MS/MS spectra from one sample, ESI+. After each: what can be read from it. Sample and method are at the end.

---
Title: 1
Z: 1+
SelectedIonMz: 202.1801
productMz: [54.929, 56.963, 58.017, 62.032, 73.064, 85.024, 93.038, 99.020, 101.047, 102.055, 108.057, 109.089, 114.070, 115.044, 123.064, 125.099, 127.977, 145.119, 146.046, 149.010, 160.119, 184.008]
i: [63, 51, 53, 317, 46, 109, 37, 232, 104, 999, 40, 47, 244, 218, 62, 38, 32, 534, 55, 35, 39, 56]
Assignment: Tentative composition C11H24NO2+. It comes off at 4.4 min.

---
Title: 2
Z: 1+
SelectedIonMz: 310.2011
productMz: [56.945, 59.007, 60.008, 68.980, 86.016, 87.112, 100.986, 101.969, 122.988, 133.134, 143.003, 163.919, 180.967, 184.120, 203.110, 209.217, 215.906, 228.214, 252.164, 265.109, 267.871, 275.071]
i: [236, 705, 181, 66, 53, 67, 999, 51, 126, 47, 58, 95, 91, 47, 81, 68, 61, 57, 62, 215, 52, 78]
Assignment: Tentative composition C17H28NO4+. It comes off at 4.4 min.

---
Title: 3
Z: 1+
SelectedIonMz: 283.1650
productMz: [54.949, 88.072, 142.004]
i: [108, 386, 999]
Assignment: Tentative composition C14H23N2O4+. A better scan would help confirm this. It comes off at 4.4 min.
Possible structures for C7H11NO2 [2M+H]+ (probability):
- 1-morpholin-4-ylprop-2-en-1-one, C=CC(=O)N1CCOCC1, p=0.24
- other, p=0.76

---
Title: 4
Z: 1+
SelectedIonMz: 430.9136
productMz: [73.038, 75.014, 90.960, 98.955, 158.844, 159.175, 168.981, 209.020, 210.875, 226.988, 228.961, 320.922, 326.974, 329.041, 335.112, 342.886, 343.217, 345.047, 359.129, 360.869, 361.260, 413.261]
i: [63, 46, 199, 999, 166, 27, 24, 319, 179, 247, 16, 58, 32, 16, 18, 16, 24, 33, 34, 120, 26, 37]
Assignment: Likely inorganic or metal-containing ion. A better scan would help confirm this. It comes off at 4.4 min.

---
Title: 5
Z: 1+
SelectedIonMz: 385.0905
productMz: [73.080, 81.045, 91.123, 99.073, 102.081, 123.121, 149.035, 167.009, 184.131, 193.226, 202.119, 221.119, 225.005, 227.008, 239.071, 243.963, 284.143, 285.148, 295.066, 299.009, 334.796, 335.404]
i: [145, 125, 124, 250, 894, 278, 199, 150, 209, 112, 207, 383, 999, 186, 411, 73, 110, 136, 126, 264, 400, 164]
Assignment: Likely siloxane background ion. A better scan would help confirm this. It comes off at 4.4 min.

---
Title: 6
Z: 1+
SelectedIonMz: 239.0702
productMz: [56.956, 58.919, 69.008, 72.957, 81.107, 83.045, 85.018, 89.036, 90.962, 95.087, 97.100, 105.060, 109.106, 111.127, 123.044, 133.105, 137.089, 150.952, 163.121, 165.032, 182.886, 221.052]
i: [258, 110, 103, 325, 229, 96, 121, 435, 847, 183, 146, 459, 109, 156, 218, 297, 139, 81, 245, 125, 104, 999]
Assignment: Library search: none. No formula scored well. It comes off at 4.4 min.

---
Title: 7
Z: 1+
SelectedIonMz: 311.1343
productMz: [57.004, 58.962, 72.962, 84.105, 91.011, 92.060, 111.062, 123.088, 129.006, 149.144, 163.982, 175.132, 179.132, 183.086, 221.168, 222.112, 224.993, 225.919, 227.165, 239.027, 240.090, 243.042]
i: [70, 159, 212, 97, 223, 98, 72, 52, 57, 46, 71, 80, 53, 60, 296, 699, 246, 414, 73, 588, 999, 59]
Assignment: Likely siloxane background ion. A better scan would help confirm this. It comes off at 4.4 min.

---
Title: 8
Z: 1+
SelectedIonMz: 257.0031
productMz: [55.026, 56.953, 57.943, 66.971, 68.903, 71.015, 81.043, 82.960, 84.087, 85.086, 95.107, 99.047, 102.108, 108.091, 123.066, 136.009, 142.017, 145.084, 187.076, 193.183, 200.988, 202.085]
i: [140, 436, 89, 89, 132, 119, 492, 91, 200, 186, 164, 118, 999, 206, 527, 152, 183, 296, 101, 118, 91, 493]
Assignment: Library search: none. No formula scored well. It comes off at 4.4 min.

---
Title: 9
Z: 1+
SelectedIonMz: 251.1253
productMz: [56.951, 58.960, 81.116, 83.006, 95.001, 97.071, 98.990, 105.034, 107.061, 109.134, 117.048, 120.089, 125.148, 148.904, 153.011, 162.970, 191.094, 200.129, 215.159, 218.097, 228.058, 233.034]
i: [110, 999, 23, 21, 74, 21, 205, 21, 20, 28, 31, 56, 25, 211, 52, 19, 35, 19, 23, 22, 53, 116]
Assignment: Tentative composition C12H20NaO4+. Another ion of the same compound would help confirm this. Much of the strong signal is not assigned to this ion. It comes off at 4.4 min.

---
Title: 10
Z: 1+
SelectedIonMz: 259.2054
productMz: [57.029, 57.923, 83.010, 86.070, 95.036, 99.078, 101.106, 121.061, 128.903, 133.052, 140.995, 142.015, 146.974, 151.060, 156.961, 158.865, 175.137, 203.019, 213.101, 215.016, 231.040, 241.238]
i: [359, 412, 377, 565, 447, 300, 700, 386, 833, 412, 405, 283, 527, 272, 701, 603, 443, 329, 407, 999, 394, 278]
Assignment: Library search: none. No formula scored well. It comes off at 4.4 min.

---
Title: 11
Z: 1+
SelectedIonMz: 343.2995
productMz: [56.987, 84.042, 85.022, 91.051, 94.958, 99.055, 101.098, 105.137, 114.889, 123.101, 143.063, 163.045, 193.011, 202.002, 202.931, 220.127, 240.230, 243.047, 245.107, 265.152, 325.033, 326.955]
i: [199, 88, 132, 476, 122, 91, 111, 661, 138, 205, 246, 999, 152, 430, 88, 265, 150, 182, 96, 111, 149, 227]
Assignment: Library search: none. No formula scored well. It comes off at 4.4 min.

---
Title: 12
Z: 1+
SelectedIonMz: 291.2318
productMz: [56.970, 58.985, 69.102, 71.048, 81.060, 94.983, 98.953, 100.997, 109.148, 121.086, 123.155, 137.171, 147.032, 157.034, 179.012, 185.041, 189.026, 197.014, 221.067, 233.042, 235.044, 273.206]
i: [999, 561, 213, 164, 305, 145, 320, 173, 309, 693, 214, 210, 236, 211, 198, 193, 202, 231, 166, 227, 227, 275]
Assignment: Tentative composition C19H31O2+. Much of the strong signal is not assigned to this ion. It comes off at 4.4 min.

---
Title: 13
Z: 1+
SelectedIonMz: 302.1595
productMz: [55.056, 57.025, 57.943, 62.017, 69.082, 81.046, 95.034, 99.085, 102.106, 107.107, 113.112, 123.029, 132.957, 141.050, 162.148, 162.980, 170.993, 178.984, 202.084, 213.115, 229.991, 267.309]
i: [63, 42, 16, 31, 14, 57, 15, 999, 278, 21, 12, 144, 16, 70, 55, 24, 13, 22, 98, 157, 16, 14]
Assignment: Composition C14H24NO6+; not identified further. A better scan would help confirm this. Much of the strong signal is not assigned to this ion. It comes off at 4.4 min.

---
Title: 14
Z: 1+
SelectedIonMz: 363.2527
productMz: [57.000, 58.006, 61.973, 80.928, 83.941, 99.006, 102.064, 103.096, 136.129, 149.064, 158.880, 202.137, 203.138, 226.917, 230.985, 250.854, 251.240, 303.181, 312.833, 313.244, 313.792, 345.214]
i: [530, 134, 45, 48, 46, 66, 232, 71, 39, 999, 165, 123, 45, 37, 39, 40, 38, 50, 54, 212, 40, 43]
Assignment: Tentative composition C22H35O4+. Much of the strong signal is not assigned to this ion. It comes off at 4.4 min.

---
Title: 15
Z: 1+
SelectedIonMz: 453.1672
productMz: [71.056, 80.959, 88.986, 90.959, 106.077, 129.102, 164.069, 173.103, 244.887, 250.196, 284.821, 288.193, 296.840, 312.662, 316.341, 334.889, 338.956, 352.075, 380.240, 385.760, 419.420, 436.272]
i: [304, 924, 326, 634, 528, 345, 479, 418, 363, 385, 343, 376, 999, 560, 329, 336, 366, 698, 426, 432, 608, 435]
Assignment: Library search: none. No formula scored well. It comes off at 4.4 min.

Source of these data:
Source: Homo sapiens
Acquired on: Orbitrap Eclipse
Method: MS/MS in quadrupole linear ion trap
Material: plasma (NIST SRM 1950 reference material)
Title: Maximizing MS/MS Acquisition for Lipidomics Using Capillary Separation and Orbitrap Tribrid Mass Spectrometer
Tags: lipidomics, nanoLC, tribrid instrument
